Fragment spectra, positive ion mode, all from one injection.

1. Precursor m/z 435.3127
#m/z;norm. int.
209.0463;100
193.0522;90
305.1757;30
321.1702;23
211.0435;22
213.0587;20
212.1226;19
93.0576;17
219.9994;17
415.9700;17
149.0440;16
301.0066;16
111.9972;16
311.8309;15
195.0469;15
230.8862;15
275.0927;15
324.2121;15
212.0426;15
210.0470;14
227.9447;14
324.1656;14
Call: Tentative formulas, best first: C23H47O5S+ (62% of fragment height). Elutes at 9.4 min.

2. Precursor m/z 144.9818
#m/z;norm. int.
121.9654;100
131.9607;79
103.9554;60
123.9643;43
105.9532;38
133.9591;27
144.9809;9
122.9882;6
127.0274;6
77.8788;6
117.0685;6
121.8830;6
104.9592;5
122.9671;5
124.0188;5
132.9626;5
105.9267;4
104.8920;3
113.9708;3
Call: Reads as inorganic or metal-containing ion. Elutes at 10.0 min.

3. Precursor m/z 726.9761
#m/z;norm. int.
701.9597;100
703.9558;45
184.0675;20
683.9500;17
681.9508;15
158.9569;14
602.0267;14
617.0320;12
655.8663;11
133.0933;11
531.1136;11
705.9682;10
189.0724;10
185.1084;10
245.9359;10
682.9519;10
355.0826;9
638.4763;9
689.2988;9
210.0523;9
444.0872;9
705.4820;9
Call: Losses from the precursor: CH3NO to 681.9508. Elutes at 10.3 min.

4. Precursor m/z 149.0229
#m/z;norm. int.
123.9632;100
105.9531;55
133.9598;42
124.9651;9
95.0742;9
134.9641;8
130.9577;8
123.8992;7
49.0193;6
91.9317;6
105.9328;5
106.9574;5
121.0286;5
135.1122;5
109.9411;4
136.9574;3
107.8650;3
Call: Reads as inorganic or metal-containing ion. Elutes at 10.5 min.

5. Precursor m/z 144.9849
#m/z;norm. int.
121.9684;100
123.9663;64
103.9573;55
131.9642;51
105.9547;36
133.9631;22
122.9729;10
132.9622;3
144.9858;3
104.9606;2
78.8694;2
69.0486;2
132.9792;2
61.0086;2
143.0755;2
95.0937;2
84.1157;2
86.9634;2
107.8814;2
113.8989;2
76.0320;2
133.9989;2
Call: Reads as inorganic or metal-containing ion. Elutes at 11.0 min.

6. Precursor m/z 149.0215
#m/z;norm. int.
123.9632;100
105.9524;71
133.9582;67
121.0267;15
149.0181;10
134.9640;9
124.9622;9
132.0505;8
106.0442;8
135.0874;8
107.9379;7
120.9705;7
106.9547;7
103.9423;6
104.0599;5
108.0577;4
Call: Reads as inorganic or metal-containing ion. Elutes at 14.5 min.

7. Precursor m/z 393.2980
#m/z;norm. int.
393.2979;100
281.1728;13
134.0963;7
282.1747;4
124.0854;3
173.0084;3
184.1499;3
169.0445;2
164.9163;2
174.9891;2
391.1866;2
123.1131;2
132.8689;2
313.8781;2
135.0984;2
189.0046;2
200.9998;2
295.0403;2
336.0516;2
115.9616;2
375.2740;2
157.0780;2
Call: Ion formula C22H42NaO4+; adduct and structure open. Another ion of the same compound would help confirm this. Elutes at 15.1 min.

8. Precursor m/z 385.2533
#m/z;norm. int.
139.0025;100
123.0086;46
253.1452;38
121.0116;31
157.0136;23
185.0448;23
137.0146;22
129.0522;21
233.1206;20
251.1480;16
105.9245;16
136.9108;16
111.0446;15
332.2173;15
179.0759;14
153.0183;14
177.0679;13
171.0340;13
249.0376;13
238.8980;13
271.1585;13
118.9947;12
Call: By mass alone: 111.0446 C6H7O2+. Elutes at 17.5 min.

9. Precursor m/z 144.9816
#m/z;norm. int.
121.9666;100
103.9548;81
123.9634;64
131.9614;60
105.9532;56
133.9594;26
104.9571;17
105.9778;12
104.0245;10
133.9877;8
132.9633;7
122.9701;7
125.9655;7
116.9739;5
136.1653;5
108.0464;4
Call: Reads as inorganic or metal-containing ion. Elutes at 17.9 min.

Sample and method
MS platform: maXis
This injection: run type: blank; method: aqueous extract, maXis
Dataset: Human dataset
